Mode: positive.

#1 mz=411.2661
70.0670(10%) <C4H8N+>
72.0854(9%)
116.0642(5%)
126.0606(6%)
171.1499(18%) <C9H19N2O+>
213.1245(100%) <C10H17N2O3+>
214.1326(6%) <C13H16N3+>
226.1169(7%) <C10H16N3O3+>
245.1225(4%) <C9H17N4O4+>
351.2829(5%)
375.8777(4%)
-> Best ion formula, uncertain: C20H35N4O5+. This scan alone may not settle the call. (p = 0.79). RT 2.2 min.
Candidates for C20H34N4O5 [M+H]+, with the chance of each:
CC(C)C(N)C(=O)NC(C(=O)N1CCCC1C(=O)N1CCCC1C(=O)O)C(C)C 0.36
CC(C)C(N)C(=O)N1CCCC1C(=O)OC(=O)C1CCCN1C(=O)C(N)C(C)C 0.06
something else 0.58

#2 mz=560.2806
120.0815(7%) <C8H10N+>
141.1025(15%) <C7H13N2O+>
169.0978(29%) <C8H13N2O2+>
217.1327(11%) <C13H17N2O+>
245.1157(100%)
246.1174(12%)
316.1686(6%)
392.1801(9%)
-> Likely CC(N)C(=O)N1CCCC1C(=O)NC(Cc1ccccc1)C(=O)N1CCCC1C(=O)NC(CCC(=O)O)C(=O)O or a close isomer (C27H37N5O8, [M+H]+). Class: Polypeptides. (p = 0.77). RT 2.4 min.
Candidates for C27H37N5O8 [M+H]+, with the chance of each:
CC(N)C(=O)N1CCCC1C(=O)NC(Cc1ccccc1)C(=O)N1CCCC1C(=O)NC(CCC(=O)O)C(=O)O 0.77
something else 0.23

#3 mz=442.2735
70.0685(7%)
86.0958(9%) <C5H12N+>
185.1646(13%) <C10H21N2O+>
212.0972(5%)
213.0879(30%) <C9H13N2O4+>
215.1356(4%)
230.1142(100%) <C9H16N3O4+>
231.1156(6%)
244.1351(9%)
-> Ion C20H36N5O6+, likely [M+H]+ of C20H35N5O6; structure open. (p = 0.82). RT 1.8 min.
Candidates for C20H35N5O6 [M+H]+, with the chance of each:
CCC(C)C(N)C(=O)NC(C(=O)N1CCCC1C(=O)NC(CC(N)=O)C(=O)O)C(C)C (in silico) 0.06
CC(C)CC(N)C(=O)NC(C(=O)N1CCCC1C(=O)NC(CC(N)=O)C(=O)O)C(C)C (in silico) 0.04
something else 0.90

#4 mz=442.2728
86.0981(17%) <C5H12N+>
140.0742(9%)
173.1247(10%)
185.0949(16%) <C13H13O+>
185.1647(18%) <C10H21N2O+>
199.1071(10%) <C9H15N2O3+>
211.1413(9%) <C6H19N4O4+>
213.0881(42%) <C9H13N2O4+>
215.1418(30%) <C15H19O+>
227.1026(10%) <C10H15N2O4+>
230.1132(100%) <C9H16N3O4+>
231.1208(9%) <C11H19O5+>
244.1292(20%) <C10H18N3O4+>
327.1624(8%) <C14H23N4O5+>
-> Ion C20H36N5O6+, likely [M+H]+ of C20H35N5O6; structure open. (p = 0.81). RT 1.8 min.

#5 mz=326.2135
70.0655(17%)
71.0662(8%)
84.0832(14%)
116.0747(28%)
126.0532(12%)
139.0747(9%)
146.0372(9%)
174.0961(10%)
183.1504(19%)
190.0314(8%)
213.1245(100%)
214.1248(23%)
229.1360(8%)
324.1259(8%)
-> Best ion formula, uncertain: C21H28NO2+. This scan alone may not settle the call. Much of the strong signal is not assigned to this ion. RT 1.9 min.

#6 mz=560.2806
120.0824(5%) <C8H10N+>
141.1055(12%)
169.0974(33%) <C8H13N2O2+>
217.1341(11%) <C13H17N2O+>
245.1147(100%)
246.1184(8%)
316.1648(9%)
392.1835(6%)
-> Likely CC(N)C(=O)N1CCCC1C(=O)NC(Cc1ccccc1)C(=O)N1CCCC1C(=O)NC(CCC(=O)O)C(=O)O or a close isomer (C27H37N5O8, [M+H]+). Class: Polypeptides. (p = 0.76). RT 2.4 min.
Candidates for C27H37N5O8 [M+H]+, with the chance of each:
CC(N)C(=O)N1CCCC1C(=O)NC(Cc1ccccc1)C(=O)N1CCCC1C(=O)NC(CCC(=O)O)C(=O)O 0.76
something else 0.24

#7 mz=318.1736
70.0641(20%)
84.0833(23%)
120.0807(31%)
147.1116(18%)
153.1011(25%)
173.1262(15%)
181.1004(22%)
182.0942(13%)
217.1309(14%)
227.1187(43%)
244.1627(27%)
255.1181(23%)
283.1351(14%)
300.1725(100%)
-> Best ion formula, uncertain: C18H24NO4+. This scan alone may not settle the call. Much of the strong signal is not assigned to this ion. RT 2.1 min.

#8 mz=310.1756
70.0672(19%)
84.0852(11%)
120.0819(42%) <C8H10N+>
129.1054(19%)
130.0873(27%) <C6H12NO2+>
147.1150(37%) <C11H15+>
165.1078(11%)
181.0996(11%) <C14H13+>
217.1369(36%)
218.1446(14%)
226.1541(22%) <C11H20N3O2+ loss of C4H4O2>
244.1671(100%) <C11H22N3O3+ loss of C4H2O>
245.1609(11%)
300.1744(23%)
-> Best ion formula, uncertain: C15H24N3O4+. This spectrum alone may not be enough to confirm it. (p = 0.70). RT 2.4 min.
Candidates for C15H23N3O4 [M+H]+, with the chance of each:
Pro-Pro-Pro, O=C(O)C1CCCN1C(=O)C1CCCN1C(=O)C1CCCN1 0.41
something else 0.59

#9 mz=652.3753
181.1019(10%) <C14H13+>
208.1101(23%)
213.1269(12%) <C15H17O+>
217.1192(26%)
226.1201(15%)
276.1708(10%) <C15H22N3O2+>
294.1797(7%)
314.1729(100%)
315.1778(14%)
321.1939(11%)
322.1734(15%)
339.2026(22%)
391.2309(8%)
634.3658(10%)
-> Ion C30H50N7O9+, likely [M+H]+ of C30H49N7O9; structure open. Class: Polypeptides. This scan alone may not settle the call. (p = 0.83). RT 2.2 min.
Candidates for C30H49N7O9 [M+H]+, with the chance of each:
CC(C)CC(NC(=O)C1CCCN1C(=O)C(N)CCC(N)=O)C(=O)N1CCCC1C(=O)N1CCCC1C(=O)NC(C(=O)O)C(C)O (in silico) 0.11
something else 0.89

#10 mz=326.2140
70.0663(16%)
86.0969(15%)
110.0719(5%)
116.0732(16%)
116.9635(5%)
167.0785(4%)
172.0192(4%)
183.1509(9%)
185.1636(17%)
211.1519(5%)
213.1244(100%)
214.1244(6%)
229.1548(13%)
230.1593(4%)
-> Best ion formula, uncertain: C21H28NO2+. This scan alone may not settle the call. Much of the strong signal is not assigned to this ion. RT 2.1 min.

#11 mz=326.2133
70.0664(16%) <C4H8N+>
71.0770(7%)
86.0948(25%) <C5H12N+>
150.0698(9%)
172.0453(6%)
181.0947(6%)
190.0208(8%)
195.0870(7%)
196.1210(7%)
213.1251(100%) <C15H17O+>
214.1381(14%)
219.1271(6%)
257.1103(7%)
312.1555(8%)
-> Best ion formula, uncertain: C21H28NO2+. This scan alone may not settle the call. (p = 0.79). RT 1.9 min.

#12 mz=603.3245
136.0782(8%)
147.0783(12%)
169.1339(10%) <C9H17N2O+>
197.1298(19%) <C10H17N2O2+>
227.1075(6%)
233.1304(6%)
244.1308(100%)
245.1314(16%)
261.1250(8%)
360.1921(6%)
407.1934(9%)
504.2465(5%) <C24H34N5O7+ loss of C5H9NO>
-> Likely CC(C)C(N)C(=O)N1CCCC1C(=O)NC(Cc1ccc(O)cc1)C(=O)N1CCCC1C(=O)NC(CCC(N)=O)C(=O)O or a close isomer (C29H42N6O8, [M+H]+). Class: Polypeptides. (p = 0.78). RT 2.1 min.
Candidates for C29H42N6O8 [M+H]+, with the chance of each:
CC(C)C(N)C(=O)N1CCCC1C(=O)NC(Cc1ccc(O)cc1)C(=O)N1CCCC1C(=O)NC(CCC(N)=O)C(=O)O 0.78
something else 0.22

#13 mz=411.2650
72.0836(6%)
110.0724(4%) <C5H8N3+>
116.0765(9%)
156.1026(5%) <C8H14NO2+>
169.1349(5%) <C9H17N2O+>
171.1462(11%)
179.0680(5%) <C5H11N2O5+>
186.0866(5%) <C7H12N3O3+>
197.1313(4%) <C15H17+>
211.1442(5%) <C11H19N2O2+>
213.1221(100%) <C10H17N2O3+>
214.1303(11%)
319.0974(5%)
371.9710(4%)
-> [M+H]+ of C20H34N4O5; a weak lead is CC(C)C(N)C(=O)NC(C(=O)N1CCCC1C(=O)N1CCCC1C(=O)O)C(C)C or something close to it. This scan alone may not settle the call. (p = 0.54). RT 2.2 min.
Candidates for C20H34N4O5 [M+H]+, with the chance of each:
CC(C)C(N)C(=O)NC(C(=O)N1CCCC1C(=O)N1CCCC1C(=O)O)C(C)C 0.54
something else 0.46

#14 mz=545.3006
119.0855(12%) <C9H11+>
171.1131(8%) <C8H15N2O2+>
199.1005(9%)
202.1197(8%) <C8H16N3O3+>
213.0862(9%)
215.1400(100%) <C10H19N2O3+>
230.1145(77%) <C9H16N3O4+>
231.1096(8%) <C8H15N4O4+>
252.0964(14%)
285.1548(8%)
296.1333(8%)
316.1906(30%) <C19H26NO3+>
317.1866(8%) <C18H25N2O3+>
331.1567(12%) <C8H23N6O8+>
-> Best ion formula, uncertain: C23H41N6O9+. This scan alone may not settle the call. (p = 0.69). RT 1.9 min.
Candidates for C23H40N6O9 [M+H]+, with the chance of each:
CC(C)C(NC(=O)C1CCCN1C(=O)C(NC(=O)C(CCC(N)=O)NC(=O)C(N)C(C)O)C(C)O)C(=O)O (in silico) 0.12
something else 0.88

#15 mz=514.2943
127.0872(19%) <C6H11N2O+>
155.0853(41%) <C12H11+>
159.0782(19%)
169.1339(22%) <C9H17N2O+>
187.0699(52%)
197.1289(21%) <C10H17N2O2+>
229.1532(19%) <C11H21N2O3+>
243.1394(25%) <C16H19O2+>
254.1493(17%) <C12H20N3O3+>
284.1273(86%) <C12H18N3O5+>
302.1388(14%)
318.1669(20%)
383.1982(16%) <C22H27N2O4+>
415.2183(100%) <C18H31N4O7+ loss of C5H9NO>
-> Ion C23H40N5O8+, likely [M+H]+ of C23H39N5O8; structure open. This scan alone may not settle the call. (p = 0.76). RT 2.3 min.

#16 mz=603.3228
136.0775(6%) <C8H10NO+>
147.0757(10%) <C5H11N2O3+>
169.1329(6%) <C9H17N2O+>
197.1302(22%)
198.1279(4%) <C14H16N+>
227.0973(5%) <C5H15N4O6+>
233.1291(12%) <C13H17N2O2+>
244.1318(100%)
245.1321(20%) <C19H17+>
261.1256(7%)
360.1880(5%)
407.1898(8%)
504.2493(10%) <C24H34N5O7+ loss of C5H9NO>
-> Likely CC(C)C(N)C(=O)N1CCCC1C(=O)NC(Cc1ccc(O)cc1)C(=O)N1CCCC1C(=O)NC(CCC(N)=O)C(=O)O or a close isomer (C29H42N6O8, [M+H]+). Class: Polypeptides. (p = 0.76). RT 2.1 min.
Candidates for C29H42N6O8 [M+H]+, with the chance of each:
CC(C)C(N)C(=O)N1CCCC1C(=O)NC(Cc1ccc(O)cc1)C(=O)N1CCCC1C(=O)NC(CCC(N)=O)C(=O)O 0.76
something else 0.24

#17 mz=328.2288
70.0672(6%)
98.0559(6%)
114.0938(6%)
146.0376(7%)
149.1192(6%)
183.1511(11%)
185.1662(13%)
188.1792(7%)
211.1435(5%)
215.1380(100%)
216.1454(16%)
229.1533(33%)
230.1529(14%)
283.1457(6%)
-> Best ion formula, uncertain: C21H30NO2+. This spectrum alone may not be enough to confirm it. Much of the strong signal is not assigned to this ion. RT 2.3 min.

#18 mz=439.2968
70.0598(12%)
157.0993(14%) <C12H13+>
181.1119(12%)
183.1492(42%) <C10H19N2O+>
184.1667(11%)
211.1416(100%)
212.0867(11%)
212.1519(25%)
213.1221(39%) <C10H17N2O3+>
229.1559(76%) <C11H21N2O3+>
311.1991(10%)
326.2085(34%)
327.2041(19%)
360.2024(11%)
-> Ion C22H39N4O5+, likely [M+H]+ of C22H38N4O5; structure open. This scan alone may not settle the call. (p = 0.74). RT 2.4 min.

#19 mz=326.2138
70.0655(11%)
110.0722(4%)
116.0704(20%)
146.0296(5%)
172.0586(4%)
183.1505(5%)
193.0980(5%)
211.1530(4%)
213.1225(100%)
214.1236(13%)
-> Best ion formula, uncertain: C21H28NO2+. This scan alone may not settle the call. Much of the strong signal is not assigned to this ion. RT 1.8 min.

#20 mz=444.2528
86.0979(17%) <C5H12N+>
139.0898(11%)
140.0722(25%) <C7H10NO2+>
168.0773(11%) <C7H10N3O2+>
184.1104(19%) <C13H14N+>
185.1658(23%) <C10H21N2O+>
188.0676(14%) <C6H10N3O4+>
202.1228(11%) <C13H16NO+>
212.1002(21%)
213.0852(32%)
215.1401(100%) <C10H19N2O3+>
216.1425(17%)
230.1161(82%)
244.1278(17%)
-> Ion C19H34N5O7+, likely [M+H]+ of C19H33N5O7; structure open. (p = 0.86). RT 1.8 min.
Candidates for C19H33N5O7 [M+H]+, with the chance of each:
CC(C)C(NC(=O)C1CCCN1C(=O)C(NC(=O)C(N)CCC(N)=O)C(C)O)C(=O)O (in silico) 0.14
CC(C)C(NC(=O)C1CCCN1C(=O)C(CCC(N)=O)NC(=O)C(N)C(C)O)C(=O)O (in silico) 0.03
something else 0.83

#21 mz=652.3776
181.0989(8%) <C9H13N2O2+>
208.1068(20%) <C10H14N3O2+>
209.0976(7%)
211.1409(7%) <C6H19N4O4+>
217.1177(24%)
226.1199(8%)
276.1721(9%)
296.1591(6%)
314.1706(100%)
315.1744(10%)
321.1909(9%)
322.1841(8%)
339.2025(15%)
634.3548(7%) <C30H48N7O8+ loss of H2O>
-> Ion C30H50N7O9+, likely [M+H]+ of C30H49N7O9; structure open. Class: Polypeptides. (p = 0.89). RT 2.2 min.
Candidates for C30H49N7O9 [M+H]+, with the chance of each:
CC(C)CC(NC(=O)C1CCCN1C(=O)C(N)CCC(N)=O)C(=O)N1CCCC1C(=O)N1CCCC1C(=O)NC(C(=O)O)C(C)O (in silico) 0.13
something else 0.87

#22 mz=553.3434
147.0785(19%)
183.1502(16%) <C10H19N2O+>
211.1469(26%) <C16H19+>
227.1039(5%)
244.1319(100%)
245.1335(10%)
310.2116(5%)
-> [M+H]+ of C26H44N6O7; a weak lead is CC(C)CC(N)C(=O)N1CCCC1C(=O)NC(C(=O)N1CCCC1C(=O)NC(CCC(N)=O)C(=O)O)C(C)C or something close to it. (p = 0.54). RT 2.3 min.
Candidates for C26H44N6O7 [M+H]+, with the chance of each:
CC(C)CC(N)C(=O)N1CCCC1C(=O)NC(C(=O)N1CCCC1C(=O)NC(CCC(N)=O)C(=O)O)C(C)C 0.54
CCC(C)C(N)C(=O)N1CCCC1C(=O)NC(C(=O)N1CCCC1C(=O)NC(CCC(N)=O)C(=O)O)C(C)C (in silico) 0.07
something else 0.39

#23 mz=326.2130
70.0652(20%) <C4H8N+>
72.0854(8%)
88.0206(9%)
95.0623(9%)
116.0765(16%)
117.0812(12%)
126.0535(9%) <C6H8NO2+>
136.0772(9%) <C8H10NO+>
167.1533(9%)
183.1496(8%)
213.1252(100%) <C15H17O+>
225.1404(9%)
226.0403(8%)
303.1455(10%)
-> Best ion formula, uncertain: C21H28NO2+. This scan alone may not settle the call. (p = 0.74). RT 1.7 min.

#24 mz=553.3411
147.0814(8%) <C10H11O+>
167.0795(6%)
183.1468(12%)
184.1073(8%) <C8H14N3O2+>
196.0679(7%)
211.1439(27%) <C11H19N2O2+>
212.1049(27%)
213.0931(5%)
229.1516(6%)
244.1296(100%) <C10H18N3O4+>
245.1309(14%)
326.1959(6%)
327.1712(6%)
343.2068(5%)
-> Ion C26H45N6O7+, likely [M+H]+ of C26H44N6O7; structure open. This scan alone may not settle the call. (p = 0.76). RT 2.2 min.
Candidates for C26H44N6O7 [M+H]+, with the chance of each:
CC(C)CC(N)C(=O)N1CCCC1C(=O)NC(C(=O)N1CCCC1C(=O)NC(CCC(N)=O)C(=O)O)C(C)C 0.30
CCC(C)C(N)C(=O)N1CCCC1C(=O)NC(C(=O)N1CCCC1C(=O)NC(CCC(N)=O)C(=O)O)C(C)C (in silico) 0.04
something else 0.66

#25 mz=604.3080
136.0771(54%) <C8H10NO+>
169.1344(58%) <C9H17N2O+>
197.1309(64%) <C15H17+>
227.1047(93%)
229.1196(22%)
233.1297(78%)
261.1247(100%)
262.1295(15%)
326.1723(78%)
342.1837(14%)
360.1906(35%)
441.2361(27%)
461.2386(18%)
489.2324(48%) <C24H33N4O7+>
-> Likely beta-casochemotide-1, CC(C)C(NC(=O)C1CCCN1C(=O)C(N)Cc1ccc(O)cc1)C(=O)NC(CCC(=O)O)C(=O)N1CCCC1C(=O)O or a close isomer (C29H41N5O9, [M+H]+). Class: Polypeptides. (p = 0.74). RT 2.3 min.
Candidates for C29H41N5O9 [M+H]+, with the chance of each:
beta-casochemotide-1, CC(C)C(NC(=O)C1CCCN1C(=O)C(N)Cc1ccc(O)cc1)C(=O)NC(CCC(=O)O)C(=O)N1CCCC1C(=O)O 0.74
something else 0.26

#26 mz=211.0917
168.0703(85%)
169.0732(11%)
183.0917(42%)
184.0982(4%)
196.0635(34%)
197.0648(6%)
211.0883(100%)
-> Best ion formula, uncertain: C10H15N2OS+. This ion alone may not settle the call. RT 1.9 min.

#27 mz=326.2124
86.0997(11%)
87.1021(6%)
116.0735(16%)
122.0561(6%)
167.1532(6%)
170.0497(7%)
172.0503(10%)
183.1505(17%)
213.1252(100%) <C15H17O+>
214.1316(21%)
217.1127(6%)
229.1496(7%)
236.0766(6%)
263.1548(7%)
-> Best ion formula, uncertain: C21H28NO2+. This scan alone may not settle the call. (p = 0.74). RT 1.9 min.

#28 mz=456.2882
70.0662(31%) <C4H8N+>
72.0854(21%)
115.0889(14%)
169.1346(21%) <C9H17N2O+>
197.1287(39%) <C10H17N2O2+>
198.1300(17%)
226.1204(100%)
229.1557(15%) <C11H21N2O3+>
242.1512(40%)
243.1362(30%)
260.1598(36%) <C11H22N3O4+>
340.1850(32%) <C16H26N3O5+>
357.2149(71%) <C16H29N4O5+ loss of C5H9NO>
358.2186(19%)
-> Ion C21H38N5O6+, likely [M+H]+ of C21H37N5O6; structure open. This scan alone may not settle the call. (p = 0.82). RT 2.4 min.
Candidates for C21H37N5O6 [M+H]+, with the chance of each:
CC(C)CC(NC(=O)C(CCC(N)=O)NC(=O)C1CCCN1C(=O)C(N)C(C)C)C(=O)O (in silico) 0.12
CCC(C)C(NC(=O)C(CCC(N)=O)NC(=O)C1CCCN1C(=O)C(N)C(C)C)C(=O)O (in silico) 0.04
something else 0.84

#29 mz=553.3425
147.0785(18%)
183.1497(12%) <C10H19N2O+>
211.1461(28%)
244.1317(100%)
245.1323(8%)
310.2158(5%)
343.2006(4%)
-> [M+H]+ of C26H44N6O7; a weak lead is CC(C)CC(N)C(=O)N1CCCC1C(=O)NC(C(=O)N1CCCC1C(=O)NC(CCC(N)=O)C(=O)O)C(C)C or something close to it. (p = 0.54). RT 2.3 min.
Candidates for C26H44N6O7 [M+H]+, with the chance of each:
CC(C)CC(N)C(=O)N1CCCC1C(=O)NC(C(=O)N1CCCC1C(=O)NC(CCC(N)=O)C(=O)O)C(C)C 0.54
CCC(C)C(N)C(=O)N1CCCC1C(=O)NC(C(=O)N1CCCC1C(=O)NC(CCC(N)=O)C(=O)O)C(C)C (in silico) 0.07
something else 0.39

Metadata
Source: Pseudomonas aeruginosa
Mass spectrometer: microTOF LC
Preparation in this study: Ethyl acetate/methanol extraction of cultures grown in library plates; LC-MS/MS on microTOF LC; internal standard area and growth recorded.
Extract: ethyl acetate/methanol
Genotype: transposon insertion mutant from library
Strain: PA14
Project: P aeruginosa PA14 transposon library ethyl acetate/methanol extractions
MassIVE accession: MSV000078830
